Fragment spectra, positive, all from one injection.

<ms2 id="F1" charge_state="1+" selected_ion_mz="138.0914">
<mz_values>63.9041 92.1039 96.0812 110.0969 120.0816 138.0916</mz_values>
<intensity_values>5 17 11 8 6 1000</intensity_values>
<annotation>"" "" "C6H10N+ (loss of C2H2O)" "C7H12N+ (loss of CO)" "C8H10N+ (loss of H2O)" "C8H12NO+ precursor"</annotation>
</ms2>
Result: Composition C8H12NO+; not identified further. RT 2.9 min. CE 30.

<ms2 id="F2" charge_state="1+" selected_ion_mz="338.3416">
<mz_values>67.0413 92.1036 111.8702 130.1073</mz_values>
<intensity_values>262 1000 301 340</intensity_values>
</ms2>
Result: Tentative composition C22H44NO+. This scan alone may not settle the call. Much of the strong signal is not assigned to this ion. RT 3.0 min. CE 30.

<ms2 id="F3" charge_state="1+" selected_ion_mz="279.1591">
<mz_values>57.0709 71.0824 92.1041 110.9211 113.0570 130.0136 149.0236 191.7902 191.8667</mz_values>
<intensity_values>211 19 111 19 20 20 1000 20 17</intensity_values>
<annotation>"C4H9+" "" "" "" "" "" "C8H5O3+ (loss of C8H18O)" "" ""</annotation>
</ms2>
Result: Tentatively MEHP, CCCCC(CC)COC(=O)c1ccccc1C(=O)O (C16H22O4, [M+H]+). RT 3.0 min. CE 30.
Possible structures for C16H22O4 [M+H]+ (probability): MEHP, CCCCC(CC)COC(=O)c1ccccc1C(=O)O (53%); Dibutyl phthalate, CCCCOC(=O)c1ccccc1C(=O)OCCCC (8%); Octyl hydrogen phthalate, CCCCCCCCOC(=O)c1ccccc1C(=O)O (6%); Diisobutyl phthalate, CC(C)COC(=O)c1ccccc1C(=O)OCC(C)C (4%); something else (29%)

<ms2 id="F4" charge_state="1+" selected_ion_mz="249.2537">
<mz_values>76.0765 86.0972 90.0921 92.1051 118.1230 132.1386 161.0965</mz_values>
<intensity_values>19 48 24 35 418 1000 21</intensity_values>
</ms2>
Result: Fragments with one fitting formula: 132.1386 C7H18NO+, 118.1230 C6H16NO+. RT 3.1 min. CE 30.

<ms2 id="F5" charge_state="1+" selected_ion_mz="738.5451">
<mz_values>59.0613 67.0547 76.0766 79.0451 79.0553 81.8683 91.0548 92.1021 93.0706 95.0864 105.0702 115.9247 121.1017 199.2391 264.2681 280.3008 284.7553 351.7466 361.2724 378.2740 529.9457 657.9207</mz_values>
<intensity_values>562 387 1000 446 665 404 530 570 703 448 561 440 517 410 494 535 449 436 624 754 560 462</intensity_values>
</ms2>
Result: Tentative composition C42H77NO7P+. This scan alone may not settle the call. RT 3.1 min. CE 30.

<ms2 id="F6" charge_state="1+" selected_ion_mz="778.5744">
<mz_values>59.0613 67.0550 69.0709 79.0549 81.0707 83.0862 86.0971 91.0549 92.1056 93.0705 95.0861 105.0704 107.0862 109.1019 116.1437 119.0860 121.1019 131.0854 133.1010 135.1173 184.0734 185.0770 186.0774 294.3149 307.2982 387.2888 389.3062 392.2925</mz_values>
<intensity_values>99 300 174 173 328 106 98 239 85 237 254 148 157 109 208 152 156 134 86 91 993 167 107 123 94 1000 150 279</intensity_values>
<annotation>"" "C5H7+" "C5H9+" "C6H7+" "C6H9+" "C6H11+" "C5H12N+" "C7H7+" "" "C7H9+" "C7H11+" "C8H9+" "C8H11+" "C8H13+" "C7H18N+" "C9H11+" "C9H13+" "C10H11+" "C10H13+" "C10H15+" "C5H15NO4P+" "" "" "" "" "" "C25H41O3+" "C24H40O4+•"</annotation>
</ms2>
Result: Composition C45H81NO7P+; not identified further. Likely class: Glycerophospholipids. RT 3.1 min. CE 30.

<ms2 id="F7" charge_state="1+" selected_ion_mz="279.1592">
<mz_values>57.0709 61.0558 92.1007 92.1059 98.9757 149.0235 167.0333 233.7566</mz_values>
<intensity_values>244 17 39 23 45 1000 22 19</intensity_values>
<annotation>"C4H9+" "" "" "" "" "C8H5O3+ (loss of C8H18O)" "" ""</annotation>
</ms2>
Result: Tentatively Dibutyl phthalate, CCCCOC(=O)c1ccccc1C(=O)OCCCC or a related isomer (C16H22O4, [M+H]+). Likely class: Benzene and substituted derivatives. RT 3.1 min. CE 30.
Possible structures for C16H22O4 [M+H]+ (probability): Dibutyl phthalate, CCCCOC(=O)c1ccccc1C(=O)OCCCC (55%); Diisobutyl phthalate, CC(C)COC(=O)c1ccccc1C(=O)OCC(C)C (11%); something else (34%)

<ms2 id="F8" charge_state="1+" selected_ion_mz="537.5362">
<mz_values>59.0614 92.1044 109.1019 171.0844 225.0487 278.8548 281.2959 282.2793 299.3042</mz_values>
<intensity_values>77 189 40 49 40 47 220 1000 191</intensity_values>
<annotation>"C2H7N2+" "" "" "" "" "" "C18H37N2+" "C18H36NO+" ""</annotation>
</ms2>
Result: Likely N-[2-(hexadecanoylamino)ethyl]hexadecanamide, CCCCCCCCCCCCCCCC(=O)NCCNC(=O)CCCCCCCCCCCCCCC or a close isomer (C34H68N2O2, [M+H]+). Likely class: Fatty Acyls. RT 3.1 min. CE 30.
Possible structures for C34H68N2O2 [M+H]+ (probability): N-[2-(hexadecanoylamino)ethyl]hexadecanamide, CCCCCCCCCCCCCCCC(=O)NCCNC(=O)CCCCCCCCCCCCCCC (71%); 2-hexyl-N-[2-(2-hexyldecanoylamino)ethyl]decanamide, CCCCCCCCC(CCCCCC)C(=O)NCCNC(=O)C(CCCCCC)CCCCCCCC (4%); something else (25%)

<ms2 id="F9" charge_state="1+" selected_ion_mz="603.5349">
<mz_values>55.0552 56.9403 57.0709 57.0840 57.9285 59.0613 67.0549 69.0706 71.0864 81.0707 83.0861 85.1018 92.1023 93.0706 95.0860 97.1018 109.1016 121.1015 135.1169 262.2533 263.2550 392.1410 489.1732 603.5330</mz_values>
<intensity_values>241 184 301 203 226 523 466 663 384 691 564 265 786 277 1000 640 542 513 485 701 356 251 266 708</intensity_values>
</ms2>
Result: Fragments with one fitting formula: 135.1169 C10H15+, 121.1015 C9H13+, 109.1016 C8H13+, 97.1018 C7H13+, 95.0860 C7H11+, 93.0706 C7H9+, 85.1018 C6H13+, 83.0861 C6H11+, 81.0707 C6H9+, 71.0864 C5H11+, 69.0706 C5H9+, 67.0549 C5H7+, 59.0613 C2H7N2+, 57.0709 C4H9+, 55.0552 C4H7+. RT 3.2 min. CE 30.

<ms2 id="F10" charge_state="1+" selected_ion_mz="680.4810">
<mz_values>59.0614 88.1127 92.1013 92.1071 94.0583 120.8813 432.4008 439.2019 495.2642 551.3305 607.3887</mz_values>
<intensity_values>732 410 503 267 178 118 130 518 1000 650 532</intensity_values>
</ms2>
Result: Composition C42H67NO4P+; not identified further. This ion alone may not settle the call. RT 3.2 min. CE 30.

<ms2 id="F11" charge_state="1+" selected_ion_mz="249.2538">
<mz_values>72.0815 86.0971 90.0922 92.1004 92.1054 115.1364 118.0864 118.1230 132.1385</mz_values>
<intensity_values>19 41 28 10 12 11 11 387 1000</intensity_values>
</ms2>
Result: Fragments with one fitting formula: 132.1385 C7H18NO+, 118.1230 C6H16NO+. RT 3.2 min. CE 30.

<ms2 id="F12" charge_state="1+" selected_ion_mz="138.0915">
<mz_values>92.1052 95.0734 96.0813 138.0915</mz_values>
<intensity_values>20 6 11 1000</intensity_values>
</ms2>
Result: Tentative composition C8H12NO+. RT 3.2 min. CE 30.

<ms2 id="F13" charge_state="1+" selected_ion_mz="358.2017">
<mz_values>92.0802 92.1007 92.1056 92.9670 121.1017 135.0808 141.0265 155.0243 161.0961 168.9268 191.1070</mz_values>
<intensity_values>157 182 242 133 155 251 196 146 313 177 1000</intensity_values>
<annotation>"" "" "" "" "C9H13+" "C9H11O+" "" "" "C11H13O+ (loss of C10H15NO3)" "" "C12H15O2+ (loss of C9H13NO2)"</annotation>
</ms2>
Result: Likely Bisphenol A diglycidyl ether, CC(C)(c1ccc(OCC2CO2)cc1)c1ccc(OCC2CO2)cc1 or a close isomer (C21H24O4, [M+NH4]+). RT 3.2 min. CE 30.
Possible structures for C21H24O4 [M+NH4]+ (probability): Bisphenol A diglycidyl ether, CC(C)(c1ccc(OCC2CO2)cc1)c1ccc(OCC2CO2)cc1 (40%); something else (60%)

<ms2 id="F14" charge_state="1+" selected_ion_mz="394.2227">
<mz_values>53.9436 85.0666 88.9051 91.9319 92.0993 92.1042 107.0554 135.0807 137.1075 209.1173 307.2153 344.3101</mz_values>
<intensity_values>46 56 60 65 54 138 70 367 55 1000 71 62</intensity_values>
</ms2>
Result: Composition C21H32NO6+; not identified further. This scan alone may not settle the call. RT 3.2 min. CE 30.

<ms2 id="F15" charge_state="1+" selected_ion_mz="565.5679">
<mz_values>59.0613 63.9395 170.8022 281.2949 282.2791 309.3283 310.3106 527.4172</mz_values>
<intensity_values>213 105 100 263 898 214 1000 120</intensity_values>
<annotation>"C2H7N2+" "" "" "" "" "C20H41N2+" "C20H40NO+" ""</annotation>
</ms2>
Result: Tentative composition C36H73N2O2+. This spectrum alone may not be enough to confirm it. RT 3.3 min. CE 30.
Possible structures for C36H72N2O2 [M+H]+ (probability): N-[2-(hexadecanoylamino)ethyl]octadecanamide, CCCCCCCCCCCCCCCCCC(=O)NCCNC(=O)CCCCCCCCCCCCCCC (11%); CCCCCCCCCCCCCCCC(=O)NCCN(CC)C(=O)CCCCCCCCCCCCCCC (in silico) (5%); something else (84%)

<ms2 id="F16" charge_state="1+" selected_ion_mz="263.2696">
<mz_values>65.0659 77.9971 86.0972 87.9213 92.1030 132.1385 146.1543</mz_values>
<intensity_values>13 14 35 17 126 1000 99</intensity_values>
<annotation>"" "" "" "" "" "C7H18NO+ (loss of C7H17NO)" "C8H20NO+ (loss of C6H15NO)"</annotation>
</ms2>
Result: Tentative composition C14H35N2O2+. This scan alone may not settle the call. RT 3.3 min. CE 30.

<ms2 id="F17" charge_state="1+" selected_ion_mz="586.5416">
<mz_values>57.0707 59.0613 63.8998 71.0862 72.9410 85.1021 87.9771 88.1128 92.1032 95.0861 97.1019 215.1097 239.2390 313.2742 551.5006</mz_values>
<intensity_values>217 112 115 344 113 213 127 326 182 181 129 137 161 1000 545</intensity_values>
<annotation>"C4H9+" "" "" "C5H11+" "" "C6H13+" "" "" "" "C7H11+" "C7H13+" "" "C16H31O+" "C19H37O3+" ""</annotation>
</ms2>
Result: Tentative composition C35H72NO5+. This scan alone may not settle the call. RT 3.3 min. CE 30.

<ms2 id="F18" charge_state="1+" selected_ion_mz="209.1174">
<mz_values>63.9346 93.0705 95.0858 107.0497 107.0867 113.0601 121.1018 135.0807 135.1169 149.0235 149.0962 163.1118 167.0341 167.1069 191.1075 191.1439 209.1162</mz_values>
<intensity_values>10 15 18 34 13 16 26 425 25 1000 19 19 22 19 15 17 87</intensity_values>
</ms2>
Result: Composition C12H17O3+; not identified further. Much of the strong signal is not assigned to this ion. The spectrum may be mixed. RT 3.3 min. CE 30.

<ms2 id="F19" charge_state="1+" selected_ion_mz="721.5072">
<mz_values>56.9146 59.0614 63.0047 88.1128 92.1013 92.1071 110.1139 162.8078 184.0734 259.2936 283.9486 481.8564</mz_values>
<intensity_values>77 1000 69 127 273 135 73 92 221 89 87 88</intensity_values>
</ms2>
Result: Fragments with one fitting formula: 88.1128 C5H14N+, 59.0614 C2H7N2+. RT 3.3 min. CE 30.

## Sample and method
Source: Homo sapiens
MS platform: Thermo Q Exactive Orbitrap
Run details: material: melanoma cells; strain: A375; method: positive ion mode, C18 reversed phase; extract: methanol; chromatography: Reversed phase; Phenomenex Kinetex C18 (30 x 2.1mm,1.7 um)
Dataset: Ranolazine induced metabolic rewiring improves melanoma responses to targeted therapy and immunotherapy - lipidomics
